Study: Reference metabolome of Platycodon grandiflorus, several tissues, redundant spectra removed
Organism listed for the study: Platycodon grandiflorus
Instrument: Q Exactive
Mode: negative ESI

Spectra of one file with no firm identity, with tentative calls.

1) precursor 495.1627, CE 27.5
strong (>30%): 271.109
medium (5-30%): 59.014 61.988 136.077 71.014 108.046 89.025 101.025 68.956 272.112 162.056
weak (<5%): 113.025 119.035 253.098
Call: Ion formula probably C22H27N2O11-. Confidence 0.81.
Fragment ions: 59.014 C2H3O2-; 71.014 C3H3O2-; 89.025 C3H5O3-; 101.025 C4H5O3-; 108.046 C6H6NO-; 113.025 C5H5O3-; 136.077 C8H10NO-; 162.056 C9H8NO2-; 271.109 C15H15N2O3-

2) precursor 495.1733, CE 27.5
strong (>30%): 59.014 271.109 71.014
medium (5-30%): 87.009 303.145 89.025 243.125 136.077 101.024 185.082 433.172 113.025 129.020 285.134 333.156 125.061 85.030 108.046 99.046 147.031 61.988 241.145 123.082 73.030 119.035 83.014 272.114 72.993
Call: Low-mass fragments fit 147.031 C5H7O5-, 136.077 C8H10NO-, 129.020 C5H5O4-, 125.061 C7H9O2-, 123.082 C8H11O-, 119.035 C4H7O4-, 113.025 C5H5O3-, 108.046 C6H6NO-, 101.024 C4H5O3-, 99.046 C5H7O2-, 89.025 C3H5O3-, 87.009 C3H3O3-, 85.030 C4H5O2-, 83.014 C4H3O2-, 73.030 C3H5O2-, 72.993 C2HO3-, 71.014 C3H3O2-, 59.014 C2H3O2-. Possible markers: 89.025 (lactate). Formula candidates: C21H27N4O10- (score 0.21, explains 100%).

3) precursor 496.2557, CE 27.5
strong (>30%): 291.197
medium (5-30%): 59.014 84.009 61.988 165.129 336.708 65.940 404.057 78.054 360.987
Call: Formula candidates: C25H38NO9- (score 0.78, explains 61%). Assuming C25H38NO9-: fragment formulas: 291.197 C18H27O3-, 165.129 C11H17O-, 84.009 C3H2NO2-, 59.014 C2H3O2-.
